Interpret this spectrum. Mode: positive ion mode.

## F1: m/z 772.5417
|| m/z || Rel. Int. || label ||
|| 171.138 || 1000 || C10H19O2+ ||
|| 772.545 || 406 || C38H78NO14+ precursor ||
|| 172.141 || 128 ||  ||
|| 89.057 || 45 ||  ||
|| 215.168 || 41 ||  ||
Tentatively CCCCCCCC(=O)OCCOCCOCCOCCOCCOCCOCCOCCOCCOCCOCCOC(=O)CCCCCCC or a related isomer (C38H74O14, [M+NH4]+). A better scan would help confirm this. (p = 0.52). It comes off at 7.0 min.
Candidates for C38H74O14 [M+NH4]+, with the chance of each: CCCCCCCC(=O)OCCOCCOCCOCCOCCOCCOCCOCCOCCOCCOCCOC(=O)CCCCCCC: 23%; CCCCCCCCCC(=O)OCCOCCOCCOCCOCCOCCOCCOCCOCCOCCOCCOC(=O)CCCCC: 19%; CCCCCCCC(=O)OCCOCCOCCOCCOCCOCCOCCOCCOCCOCCOCCOC(=O)C(CC)CCCC: 11%; CCCCC(CC)C(=O)OCCOCCOCCOCCOCCOCCOCCOCCOCCOCCOCCOC(=O)C(CC)CCCC: 4%; none of these: 43%

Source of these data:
Sample origin: Homo sapiens
Acquired on: maXis
Study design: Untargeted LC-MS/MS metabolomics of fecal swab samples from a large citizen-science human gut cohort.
Material: feces
Extract: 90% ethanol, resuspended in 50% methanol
Clinical group: unhealthy (not otherwise specified)
Study: AmericanGut3K dataset
Tags: Fecal
